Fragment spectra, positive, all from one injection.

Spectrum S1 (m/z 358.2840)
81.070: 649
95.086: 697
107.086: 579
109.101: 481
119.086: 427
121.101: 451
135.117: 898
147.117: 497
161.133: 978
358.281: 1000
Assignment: Small ions: 161.133 C12H17+, 147.117 C11H15+, 135.117 C10H15+, 121.101 C9H13+, 119.086 C9H11+, 109.101 C8H13+, 107.086 C8H11+, 95.086 C7H11+, 81.070 C6H9+. No formula scored well. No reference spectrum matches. It comes off at 5.0 min.

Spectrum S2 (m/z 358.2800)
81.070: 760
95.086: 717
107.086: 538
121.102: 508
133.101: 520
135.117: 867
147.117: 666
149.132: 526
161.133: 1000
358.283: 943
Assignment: Small ions: 149.132 C11H17+, 147.117 C11H15+, 135.117 C10H15+, 133.101 C10H13+, 121.102 C9H13+, 107.086 C8H11+, 95.086 C7H11+, 81.070 C6H9+. No formula scored well. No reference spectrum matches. It comes off at 5.5 min.

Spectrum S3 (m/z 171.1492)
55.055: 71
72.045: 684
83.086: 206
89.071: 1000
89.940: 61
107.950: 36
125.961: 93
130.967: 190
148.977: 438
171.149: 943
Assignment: Tentatively 3-Cyclohexyl-1,1-dimethylurea, CN(C)C(=O)NC1CCCCC1 (C9H18N2O, [M+H]+). It comes off at 5.5 min.
Structure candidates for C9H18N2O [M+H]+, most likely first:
3-Cyclohexyl-1,1-dimethylurea, CN(C)C(=O)NC1CCCCC1 0.57
none of these 0.43
Peak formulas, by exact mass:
55.055: C4H7+
72.045: C3H6NO+ (loss of C6H13N)
83.086: C6H11+ (loss of C3H8N2O)
89.071: C3H9N2O+ (loss of C6H10)
171.149: C9H19N2O+ precursor

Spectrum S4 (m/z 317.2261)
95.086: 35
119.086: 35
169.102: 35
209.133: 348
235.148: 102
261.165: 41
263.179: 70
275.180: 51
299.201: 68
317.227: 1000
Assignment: Ion formula probably C24H29+. It comes off at 4.5 min.
Peak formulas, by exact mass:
95.086: C7H11+
119.086: C9H11+
169.102: C13H13+
209.133: C16H17+
235.148: C18H19+ (loss of C6H10)
261.165: C20H21+ (loss of C4H8)
263.179: C20H23+ (loss of C4H6)
275.180: C21H23+ (loss of C3H6)
317.227: C24H29+ precursor

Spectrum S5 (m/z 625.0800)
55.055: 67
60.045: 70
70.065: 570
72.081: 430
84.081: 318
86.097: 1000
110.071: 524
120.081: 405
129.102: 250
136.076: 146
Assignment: Small ions: 136.076 C8H10NO+, 120.081 C8H10N+, 110.071 C5H8N3+, 86.097 C5H12N+, 84.081 C5H10N+, 72.081 C4H10N+, 70.065 C4H8N+, 60.045 C2H6NO+, 55.055 C4H7+. No formula scored well. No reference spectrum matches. It comes off at 4.7 min.

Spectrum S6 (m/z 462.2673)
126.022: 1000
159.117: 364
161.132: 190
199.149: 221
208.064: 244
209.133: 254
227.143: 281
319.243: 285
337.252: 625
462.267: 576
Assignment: Ion formula probably C26H40NO4S+. It comes off at 4.6 min.
Peak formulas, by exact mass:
126.022: C2H8NO3S+
159.117: C12H15+
199.149: C15H19+
208.064: C7H14NO4S+
209.133: C16H17+
227.143: C16H19O+
319.243: C24H31+
337.252: C24H33O+
462.267: C26H40NO4S+ precursor

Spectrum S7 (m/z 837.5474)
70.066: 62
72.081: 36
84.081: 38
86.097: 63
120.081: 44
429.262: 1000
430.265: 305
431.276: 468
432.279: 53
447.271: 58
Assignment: Ion formula probably C48H78NaO10+. It comes off at 4.5 min.
Structure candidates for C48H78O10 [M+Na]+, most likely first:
CC(CCC(=O)OC1(O)CCC2(C)C(CC(O)C3C2CC(O)C2(C)C(C(C)CCC(=O)O)CCC32)C1)C1CCC2C3C(O)CC4CC(O)CCC4(C)C3CC(O)C12C (in silico) 0.17
none of these 0.83
Peak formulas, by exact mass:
429.262: C24H38NaO5+
431.276: C24H40NaO5+
447.271: C24H40NaO6+

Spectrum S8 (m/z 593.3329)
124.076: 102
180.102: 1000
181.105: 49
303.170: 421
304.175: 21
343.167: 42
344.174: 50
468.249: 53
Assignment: Tentatively Urobilinogen, CCC1=C(C)C(Cc2[nH]c(Cc3[nH]c(CC4NC(=O)C(C)=C4CC)c(C)c3CCC(=O)O)c(CCC(=O)O)c2C)NC1=O (C33H44N4O6, [M+H]+). Class: Tetrapyrroles and derivatives. It comes off at 4.9 min.
Structure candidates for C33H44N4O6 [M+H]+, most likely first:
Urobilinogen, CCC1=C(C)C(Cc2[nH]c(Cc3[nH]c(CC4NC(=O)C(C)=C4CC)c(C)c3CCC(=O)O)c(CCC(=O)O)c2C)NC1=O 0.70
CCC1=C(C)C(Cc2[nH]c(Cc3[nH]c(CC4NC(=O)C(CC)=C4C)c(C)c3CCC(=O)O)c(CCC(=O)O)c2C)NC1=O 0.06
none of these 0.24
Peak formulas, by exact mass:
124.076: C7H10NO+
180.102: C10H14NO2+
303.170: C17H23N2O3+
343.167: C19H23N2O4+
468.249: C26H34N3O5+

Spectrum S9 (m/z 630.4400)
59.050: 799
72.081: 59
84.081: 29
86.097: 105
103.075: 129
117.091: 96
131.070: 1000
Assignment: Ion formula probably C30H64NO12+. It comes off at 5.2 min.
Structure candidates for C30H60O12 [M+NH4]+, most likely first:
CC(O)COC(C)COC(C)COC(C)COC(C)COC(C)COC(C)COC(C)COC(C)COC(C)C(=O)O (in silico) 0.07
CC(O)COC(C)COC(C)COC(C)COC(C)COC(C)COC(C)COC(C)COC(C)COCCC(=O)O 0.04
none of these 0.89
Peak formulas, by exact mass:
59.050: C3H7O+
103.075: C5H11O2+
117.091: C6H13O2+
131.070: C6H11O3+

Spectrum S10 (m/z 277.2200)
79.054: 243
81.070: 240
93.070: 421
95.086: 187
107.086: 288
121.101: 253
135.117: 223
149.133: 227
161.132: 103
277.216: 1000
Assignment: Candidate ion formulas, none certain: C15H33O2S+ (92% of fragment height). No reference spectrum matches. It comes off at 5.5 min.

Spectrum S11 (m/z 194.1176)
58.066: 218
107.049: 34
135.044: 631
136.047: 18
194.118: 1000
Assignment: Tentatively (4-carboxyphenyl)methyl-trimethylazanium, C[N+](C)(C)Cc1ccc(C(=O)O)cc1 (C11H16NO2, [M]+). It comes off at 5.3 min.
Structure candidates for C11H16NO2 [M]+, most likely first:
(4-carboxyphenyl)methyl-trimethylazanium, C[N+](C)(C)Cc1ccc(C(=O)O)cc1 0.58
(3-carboxyphenyl)methyl-trimethylazanium, C[N+](C)(C)Cc1cccc(C(=O)O)c1 0.06
none of these 0.36
Peak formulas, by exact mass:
58.066: C3H8N+
107.049: C7H7O+ (loss of C4H9NO)
135.044: C8H7O2+ (loss of C3H9N)
194.118: C11H16NO2+ precursor

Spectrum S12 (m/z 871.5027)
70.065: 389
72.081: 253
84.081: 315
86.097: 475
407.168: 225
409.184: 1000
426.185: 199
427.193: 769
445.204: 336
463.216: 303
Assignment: Small ions: 86.097 C5H12N+, 84.081 C5H10N+, 72.081 C4H10N+, 70.065 C4H8N+. No formula scored well. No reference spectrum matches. It comes off at 4.8 min.

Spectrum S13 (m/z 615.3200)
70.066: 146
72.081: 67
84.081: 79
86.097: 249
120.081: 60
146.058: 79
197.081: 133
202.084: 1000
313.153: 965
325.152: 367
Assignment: Small ions: 120.081 C8H10N+, 86.097 C5H12N+, 84.081 C5H10N+, 72.081 C4H10N+, 70.066 C4H8N+. No formula scored well. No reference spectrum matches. It comes off at 4.9 min.

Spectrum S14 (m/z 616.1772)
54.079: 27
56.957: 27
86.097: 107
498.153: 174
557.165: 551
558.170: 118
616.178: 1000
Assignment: Small ions: 86.097 C5H12N+. Candidate ion formulas, none certain: C28H30N3O13+ (85% of fragment height). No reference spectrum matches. It comes off at 5.3 min.

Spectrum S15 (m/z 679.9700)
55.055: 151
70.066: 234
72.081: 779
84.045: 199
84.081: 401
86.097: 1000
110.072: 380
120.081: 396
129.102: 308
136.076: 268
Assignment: Small ions: 136.076 C8H10NO+, 120.081 C8H10N+, 110.072 C5H8N3+, 86.097 C5H12N+, 84.081 C5H10N+, 84.045 C4H6NO+, 72.081 C4H10N+, 70.066 C4H8N+, 55.055 C4H7+. No formula scored well. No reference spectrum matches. It comes off at 5.0 min.

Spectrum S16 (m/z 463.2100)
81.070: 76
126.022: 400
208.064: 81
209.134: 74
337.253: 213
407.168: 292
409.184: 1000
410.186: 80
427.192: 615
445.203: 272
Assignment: Small ions: 81.070 C6H9+. No formula scored well. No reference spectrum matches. It comes off at 4.9 min.

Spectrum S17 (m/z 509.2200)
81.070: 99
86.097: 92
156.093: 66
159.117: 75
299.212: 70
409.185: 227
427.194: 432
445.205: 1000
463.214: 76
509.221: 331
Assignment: Precursor loses CH2O2 + H2O to 445.205. Small ions: 159.117 C12H15+, 86.097 C5H12N+, 81.070 C6H9+. No formula scored well. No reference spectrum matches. It comes off at 4.6 min.

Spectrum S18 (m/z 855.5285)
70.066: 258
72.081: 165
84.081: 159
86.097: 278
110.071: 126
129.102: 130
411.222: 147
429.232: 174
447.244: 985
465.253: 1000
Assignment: Small ions: 110.071 C5H8N3+, 86.097 C5H12N+, 84.081 C5H10N+, 72.081 C4H10N+, 70.066 C4H8N+. No formula scored well. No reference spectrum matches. It comes off at 4.8 min.

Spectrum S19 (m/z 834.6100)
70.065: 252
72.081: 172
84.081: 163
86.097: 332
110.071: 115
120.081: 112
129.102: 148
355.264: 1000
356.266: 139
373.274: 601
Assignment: Ion formula probably C48H84NO10+. This ion alone may not settle the call. It comes off at 4.8 min.
Peak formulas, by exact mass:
70.065: C4H8N+
72.081: C4H10N+
84.081: C5H10N+
86.097: C5H12N+
120.081: C8H10N+
355.264: C24H35O2+
373.274: C24H37O3+

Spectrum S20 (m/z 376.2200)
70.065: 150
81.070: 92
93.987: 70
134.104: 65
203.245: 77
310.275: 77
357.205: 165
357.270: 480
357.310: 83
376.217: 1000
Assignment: Small ions: 81.070 C6H9+, 70.065 C4H8N+. No formula scored well. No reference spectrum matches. It comes off at 4.5 min.

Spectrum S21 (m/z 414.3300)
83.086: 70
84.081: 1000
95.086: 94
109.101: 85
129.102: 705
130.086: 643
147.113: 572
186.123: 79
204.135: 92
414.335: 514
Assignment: Small ions: 147.113 C6H15N2O2+, 130.086 C6H12NO2+, 109.101 C8H13+, 95.086 C7H11+, 84.081 C5H10N+, 83.086 C6H11+. No formula scored well. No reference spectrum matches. It comes off at 5.2 min.

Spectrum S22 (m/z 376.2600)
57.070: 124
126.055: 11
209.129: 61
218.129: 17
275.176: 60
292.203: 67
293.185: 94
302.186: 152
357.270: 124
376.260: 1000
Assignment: [M+H]+ of C21H33N3O3, probably CC(C)(C)C(=O)Nc1cc(NC(=O)C(C)(C)C)cc(NC(=O)C(C)(C)C)c1. It comes off at 5.2 min.
Structure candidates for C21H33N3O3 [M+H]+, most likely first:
CC(C)(C)C(=O)Nc1cc(NC(=O)C(C)(C)C)cc(NC(=O)C(C)(C)C)c1 0.73
none of these 0.27
Peak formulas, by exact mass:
57.070: C4H9+ (*C(C)(C)C)
126.055: C6H8NO2+
209.129: C11H17N2O2+
218.129: C12H16N3O+
275.176: C16H23N2O2+ (*c1cc(NC(=O)C(C)(C)C)cc(NC(=O)C(C)(C)C)c1)
292.203: C16H26N3O2+ (*Nc1cc(NC(=O)C(C)(C)C)cc(NC(=O)C(C)(C)C)c1)
302.186: C17H24N3O2+ (loss of C4H10O)
376.260: C21H34N3O3+ precursor

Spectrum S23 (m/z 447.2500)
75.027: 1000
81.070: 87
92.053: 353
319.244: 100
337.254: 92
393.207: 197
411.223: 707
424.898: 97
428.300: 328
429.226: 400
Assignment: Small ions: 81.070 C6H9+. No formula scored well. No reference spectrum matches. It comes off at 5.0 min.

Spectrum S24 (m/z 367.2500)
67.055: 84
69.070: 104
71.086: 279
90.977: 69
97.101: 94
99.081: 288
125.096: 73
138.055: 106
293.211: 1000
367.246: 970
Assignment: Small ions: 138.055 C7H8NO2+, 125.096 C8H13O+, 99.081 C6H11O+, 97.101 C7H13+, 71.086 C5H11+, 69.070 C5H9+, 67.055 C5H7+. No formula scored well. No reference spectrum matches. It comes off at 5.5 min.

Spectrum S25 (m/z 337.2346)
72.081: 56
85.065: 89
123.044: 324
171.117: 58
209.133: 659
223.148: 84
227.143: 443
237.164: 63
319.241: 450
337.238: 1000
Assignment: Small ions: 123.044 C7H7O2+, 85.065 C5H9O+, 72.081 C4H10N+. No formula scored well. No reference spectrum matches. It comes off at 5.4 min.

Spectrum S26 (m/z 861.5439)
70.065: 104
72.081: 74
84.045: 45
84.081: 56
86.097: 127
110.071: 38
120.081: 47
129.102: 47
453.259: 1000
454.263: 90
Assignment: Small ions: 86.097 C5H12N+, 84.081 C5H10N+, 72.081 C4H10N+, 70.065 C4H8N+. No formula scored well. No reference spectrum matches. It comes off at 4.8 min.

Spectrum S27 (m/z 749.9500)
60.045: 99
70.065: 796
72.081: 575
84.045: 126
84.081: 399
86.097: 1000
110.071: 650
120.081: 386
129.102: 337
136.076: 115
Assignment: Small ions: 136.076 C8H10NO+, 120.081 C8H10N+, 110.071 C5H8N3+, 86.097 C5H12N+, 84.081 C5H10N+, 84.045 C4H6NO+, 72.081 C4H10N+, 70.065 C4H8N+, 60.045 C2H6NO+. No formula scored well. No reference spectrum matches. It comes off at 4.7 min.

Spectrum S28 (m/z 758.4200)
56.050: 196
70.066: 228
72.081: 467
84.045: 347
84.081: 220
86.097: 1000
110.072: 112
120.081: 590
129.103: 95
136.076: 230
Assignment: Small ions: 136.076 C8H10NO+, 120.081 C8H10N+, 110.072 C5H8N3+, 86.097 C5H12N+, 84.081 C5H10N+, 84.045 C4H6NO+, 72.081 C4H10N+, 70.066 C4H8N+, 56.050 C3H6N+. Candidate ion formulas, none certain: C44H60N3O6S+ (86% of fragment height). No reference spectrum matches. It comes off at 5.5 min.

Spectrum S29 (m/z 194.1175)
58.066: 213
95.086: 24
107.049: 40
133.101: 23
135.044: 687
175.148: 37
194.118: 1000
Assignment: Tentatively (4-carboxyphenyl)methyl-trimethylazanium, C[N+](C)(C)Cc1ccc(C(=O)O)cc1 (C11H16NO2, [M]+). It comes off at 4.7 min.
Structure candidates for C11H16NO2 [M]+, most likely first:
(4-carboxyphenyl)methyl-trimethylazanium, C[N+](C)(C)Cc1ccc(C(=O)O)cc1 0.57
(3-carboxyphenyl)methyl-trimethylazanium, C[N+](C)(C)Cc1cccc(C(=O)O)c1 0.06
none of these 0.37
Peak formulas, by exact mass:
58.066: C3H8N+
107.049: C7H7O+ (loss of C4H9NO)
135.044: C8H7O2+ (loss of C3H9N)
194.118: C11H16NO2+ precursor

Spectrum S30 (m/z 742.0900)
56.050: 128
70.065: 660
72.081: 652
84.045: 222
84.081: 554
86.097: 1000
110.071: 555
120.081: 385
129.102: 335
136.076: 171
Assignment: Small ions: 136.076 C8H10NO+, 120.081 C8H10N+, 110.071 C5H8N3+, 86.097 C5H12N+, 84.081 C5H10N+, 84.045 C4H6NO+, 72.081 C4H10N+, 70.065 C4H8N+, 56.050 C3H6N+. No formula scored well. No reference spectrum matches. It comes off at 4.8 min.

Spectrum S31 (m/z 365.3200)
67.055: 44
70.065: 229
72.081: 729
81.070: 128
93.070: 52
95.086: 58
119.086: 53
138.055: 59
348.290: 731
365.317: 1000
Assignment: Small ions: 119.086 C9H11+, 95.086 C7H11+, 93.070 C7H9+, 81.070 C6H9+, 72.081 C4H10N+, 70.065 C4H8N+, 67.055 C5H7+. No formula scored well. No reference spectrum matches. It comes off at 4.5 min.

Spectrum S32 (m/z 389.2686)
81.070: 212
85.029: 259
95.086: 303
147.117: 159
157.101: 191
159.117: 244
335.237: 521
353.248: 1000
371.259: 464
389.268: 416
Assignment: Likely CC(CCC(=O)O)C1CCC2C3C(O)C(O)C4CC(O)CCC4(C)C3CC(O)C12C or a close isomer (C24H40O6, [M+H-2H2O]+). Class: Steroids and steroid derivatives. It comes off at 4.8 min.
Structure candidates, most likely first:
3beta,7alpha,12alpha-Trihydroxychol-5-en-24-oic Acid, CC(CCC(=O)O)C1CCC2C3C(O)C=C4CC(O)CCC4(C)C3CC(O)C12C as [M+H-H2O]+ 0.11
CC(CCC(=O)O)C1CCC2C3C(O)C(O)C4CC(O)CCC4(C)C3CC(O)C12C as [M+H-2H2O]+ 0.05
CC(CCC(=O)O)C1CCC2C3C(=O)C(O)C4CC(O)CCC4(C)C3CCC12C as [M+H-H2O]+ 0.04
none of these 0.80
Peak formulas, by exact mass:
81.070: C6H9+
85.029: C4H5O2+
95.086: C7H11+
147.117: C11H15+
157.101: C12H13+
159.117: C12H15+
335.237: C24H31O+ (loss of 3 H2O)
353.248: C24H33O2+ (loss of 2 H2O)
371.259: C24H35O3+ (loss of H2O)
389.268: C24H37O4+ precursor

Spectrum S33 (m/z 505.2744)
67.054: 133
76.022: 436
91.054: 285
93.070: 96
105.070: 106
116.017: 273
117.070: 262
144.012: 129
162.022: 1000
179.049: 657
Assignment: Ion formula probably C27H41N2O5S+. It comes off at 5.5 min.
Peak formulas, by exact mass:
67.054: C5H7+
76.022: C2H6NS+
91.054: C7H7+
93.070: C7H9+
105.070: C8H9+
116.017: C4H6NOS+
117.070: C9H9+
144.012: C5H6NO2S+
162.022: C5H8NO3S+

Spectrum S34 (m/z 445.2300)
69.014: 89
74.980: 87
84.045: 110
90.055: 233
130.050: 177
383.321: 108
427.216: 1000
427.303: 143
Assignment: Small ions: 130.050 C5H8NO3+, 90.055 C3H8NO2+, 84.045 C4H6NO+. No formula scored well. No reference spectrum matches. It comes off at 4.5 min.

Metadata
Sample origin: Mus musculus
Instrument: Q Exactive
Extract: methanol-water (1:1)
Material: ileum
Method: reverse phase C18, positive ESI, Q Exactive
Project: ABX 3D Mouse Plates 1-16
Repository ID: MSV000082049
